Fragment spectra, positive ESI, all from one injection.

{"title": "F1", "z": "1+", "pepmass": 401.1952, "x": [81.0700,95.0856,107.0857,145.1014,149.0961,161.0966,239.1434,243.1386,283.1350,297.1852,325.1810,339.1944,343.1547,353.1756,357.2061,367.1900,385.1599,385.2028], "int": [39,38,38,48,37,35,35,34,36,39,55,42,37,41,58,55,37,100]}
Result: Best ion formula, uncertain: C23H29O6+. A better scan would help confirm this. (p = 0.75). RT 8.3 min.
Peak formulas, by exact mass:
m/z 357.2061 C22H29O4+
m/z 353.1756 C22H25O4+
m/z 343.1547 C20H23O5+
m/z 325.1810 C21H25O3+
m/z 297.1852 C20H25O2+
m/z 243.1386 C16H19O2+
m/z 239.1434 C17H19O+
m/z 161.0966 C11H13O+
m/z 149.0961 C10H13O+
m/z 145.1014 C11H13+
m/z 107.0857 C8H11+
m/z 95.0856 C7H11+
m/z 81.0700 C6H9+
Chance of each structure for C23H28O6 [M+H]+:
CC12CCC(=O)C=C1CC(C(=O)O)C1C3CCC4(CCC(=O)O4)C3(C)CC3OC312: 16%
CC12CC3OC34C(C3CC5(CC(=O)CCC54C)OC3=O)C1CCC21CCC(=O)O1: 13%
CC12CCC(=O)C=C1CC(C(=O)O)C1C2C(=O)CC2(C)C1CCC21CCC(=O)O1: 3%
something else: 68%

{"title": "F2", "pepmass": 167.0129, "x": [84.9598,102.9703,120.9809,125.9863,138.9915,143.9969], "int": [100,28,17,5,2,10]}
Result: Reads as inorganic or metal-containing ion. (p = 0.80). RT 8.4 min.

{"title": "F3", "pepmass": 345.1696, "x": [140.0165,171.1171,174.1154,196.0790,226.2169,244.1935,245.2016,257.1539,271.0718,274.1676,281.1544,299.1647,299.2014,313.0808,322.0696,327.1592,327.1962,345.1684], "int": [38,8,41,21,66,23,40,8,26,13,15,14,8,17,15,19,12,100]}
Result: Best ion formula, uncertain: C20H25O5+. RT 8.4 min.

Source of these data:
Source given for the study: environmental samples
Mass spectrometer: Q Exactive
Study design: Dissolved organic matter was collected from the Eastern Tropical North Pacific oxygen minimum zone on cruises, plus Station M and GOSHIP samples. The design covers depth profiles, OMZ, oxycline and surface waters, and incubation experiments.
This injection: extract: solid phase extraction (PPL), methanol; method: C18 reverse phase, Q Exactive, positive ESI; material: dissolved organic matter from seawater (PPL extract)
Dataset: Lab ETNP 2017 and 2018
Repository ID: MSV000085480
